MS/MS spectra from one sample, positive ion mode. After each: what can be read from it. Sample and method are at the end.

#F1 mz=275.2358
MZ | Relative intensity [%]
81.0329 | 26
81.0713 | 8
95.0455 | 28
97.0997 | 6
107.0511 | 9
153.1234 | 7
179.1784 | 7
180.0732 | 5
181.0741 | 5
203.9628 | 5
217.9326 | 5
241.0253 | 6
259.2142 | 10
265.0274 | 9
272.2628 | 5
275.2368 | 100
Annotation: Composition C19H31O+; not identified further. A better scan would help confirm this. RT 7.0 min.

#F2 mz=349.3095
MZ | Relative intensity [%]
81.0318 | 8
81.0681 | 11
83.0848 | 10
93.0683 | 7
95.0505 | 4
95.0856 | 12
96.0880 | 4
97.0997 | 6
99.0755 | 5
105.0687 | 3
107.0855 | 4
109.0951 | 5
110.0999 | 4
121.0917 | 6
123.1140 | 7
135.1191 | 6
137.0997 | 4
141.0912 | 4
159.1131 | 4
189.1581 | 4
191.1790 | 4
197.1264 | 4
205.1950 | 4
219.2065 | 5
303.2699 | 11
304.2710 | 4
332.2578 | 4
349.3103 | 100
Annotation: Small ions: 107.0855 C8H11+, 95.0856 C7H11+, 83.0848 C6H11+. No formula scored well. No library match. RT 7.5 min.

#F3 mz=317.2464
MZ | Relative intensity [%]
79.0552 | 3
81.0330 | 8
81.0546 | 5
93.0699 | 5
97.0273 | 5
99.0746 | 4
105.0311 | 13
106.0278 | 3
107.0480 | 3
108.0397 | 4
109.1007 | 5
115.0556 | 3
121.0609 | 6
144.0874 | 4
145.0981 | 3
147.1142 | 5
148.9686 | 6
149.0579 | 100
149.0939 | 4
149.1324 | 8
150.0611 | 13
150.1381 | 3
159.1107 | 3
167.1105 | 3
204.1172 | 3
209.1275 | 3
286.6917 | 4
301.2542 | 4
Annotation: Best ion formula, uncertain: C21H33O2+. A better scan would help confirm this. Confidence 0.81. RT 7.7 min.

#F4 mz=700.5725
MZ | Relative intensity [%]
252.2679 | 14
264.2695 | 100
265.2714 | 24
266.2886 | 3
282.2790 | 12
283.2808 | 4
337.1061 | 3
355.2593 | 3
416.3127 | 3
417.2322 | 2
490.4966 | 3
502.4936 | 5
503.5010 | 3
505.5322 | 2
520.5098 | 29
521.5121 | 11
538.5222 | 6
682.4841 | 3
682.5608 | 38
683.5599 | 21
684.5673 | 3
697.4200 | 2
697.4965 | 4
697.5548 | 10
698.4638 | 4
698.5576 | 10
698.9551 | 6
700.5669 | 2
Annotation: Composition C40H78NO8+; not identified further. A better scan would help confirm this. RT 9.0 min.

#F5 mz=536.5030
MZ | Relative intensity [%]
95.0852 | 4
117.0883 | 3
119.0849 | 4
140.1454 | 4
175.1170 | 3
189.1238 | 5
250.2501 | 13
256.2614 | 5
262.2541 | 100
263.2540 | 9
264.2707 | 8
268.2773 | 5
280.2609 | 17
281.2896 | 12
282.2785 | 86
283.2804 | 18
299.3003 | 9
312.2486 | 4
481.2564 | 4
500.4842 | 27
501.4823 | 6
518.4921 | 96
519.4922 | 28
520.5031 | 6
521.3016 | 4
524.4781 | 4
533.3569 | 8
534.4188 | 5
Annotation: Composition C34H66NO3+; not identified further. Class: Sphingolipids. A better scan would help confirm this. Confidence 0.97. RT 9.4 min.

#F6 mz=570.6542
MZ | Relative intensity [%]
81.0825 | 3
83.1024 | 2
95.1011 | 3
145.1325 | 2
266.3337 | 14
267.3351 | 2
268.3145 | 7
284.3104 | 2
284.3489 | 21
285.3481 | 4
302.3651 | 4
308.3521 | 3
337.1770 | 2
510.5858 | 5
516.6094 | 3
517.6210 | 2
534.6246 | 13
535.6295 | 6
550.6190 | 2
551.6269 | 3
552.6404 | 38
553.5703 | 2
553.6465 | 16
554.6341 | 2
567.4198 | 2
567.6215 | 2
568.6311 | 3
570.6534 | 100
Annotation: Neutral losses: H2O to 552.6404. Small ions: 145.1325 C7H17N2O+. No formula scored well. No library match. RT 9.6 min.

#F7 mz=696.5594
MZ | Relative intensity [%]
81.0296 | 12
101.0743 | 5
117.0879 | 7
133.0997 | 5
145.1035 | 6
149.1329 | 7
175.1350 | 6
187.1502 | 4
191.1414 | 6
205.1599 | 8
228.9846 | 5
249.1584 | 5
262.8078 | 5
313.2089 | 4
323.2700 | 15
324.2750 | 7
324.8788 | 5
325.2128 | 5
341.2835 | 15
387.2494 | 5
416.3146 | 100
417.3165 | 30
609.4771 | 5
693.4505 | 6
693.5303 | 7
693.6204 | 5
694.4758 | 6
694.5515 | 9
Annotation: Best ion formula, uncertain: C44H74NO5+. A better scan would help confirm this. Confidence 0.86. RT 9.8 min.
Structure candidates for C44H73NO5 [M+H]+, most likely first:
- CCCCCC=CCC=CCCCCCCCC(=O)OC1CCC2(C)C(CCC3C2CCC2(C)C(C(C)CCC(=O)NCC(=O)O)CCC32)C1: 0.17
- none of these: 0.83

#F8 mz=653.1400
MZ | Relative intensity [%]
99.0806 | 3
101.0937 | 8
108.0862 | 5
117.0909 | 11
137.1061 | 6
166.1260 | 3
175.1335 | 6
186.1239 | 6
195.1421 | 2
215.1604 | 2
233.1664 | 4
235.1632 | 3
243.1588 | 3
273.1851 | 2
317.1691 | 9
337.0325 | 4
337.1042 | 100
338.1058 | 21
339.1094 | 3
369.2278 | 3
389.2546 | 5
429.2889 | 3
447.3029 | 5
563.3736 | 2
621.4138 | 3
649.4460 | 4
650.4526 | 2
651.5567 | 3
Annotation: Small ions: 137.1061 C8H13N2+, 117.0909 C6H13O2+. No formula scored well. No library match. RT 10.1 min.

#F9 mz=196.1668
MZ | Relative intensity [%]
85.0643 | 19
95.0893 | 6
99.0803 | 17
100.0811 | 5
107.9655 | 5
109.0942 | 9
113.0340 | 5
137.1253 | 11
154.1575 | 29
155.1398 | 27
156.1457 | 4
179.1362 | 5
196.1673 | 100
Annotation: Small ions: 154.1575 C10H20N+. No formula scored well. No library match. RT 11.0 min.

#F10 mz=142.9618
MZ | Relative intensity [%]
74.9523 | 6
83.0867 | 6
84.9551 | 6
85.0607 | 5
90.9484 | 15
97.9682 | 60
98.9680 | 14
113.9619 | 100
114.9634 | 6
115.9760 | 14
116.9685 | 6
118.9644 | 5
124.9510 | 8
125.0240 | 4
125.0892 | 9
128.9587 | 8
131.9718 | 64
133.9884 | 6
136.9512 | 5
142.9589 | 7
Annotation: Reads as inorganic or metal-containing ion. Confidence 0.80. RT 12.5 min.

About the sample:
Source: Homo sapiens
MS platform: maXis
Material: feces
Data set: Danone fermentation study
MassIVE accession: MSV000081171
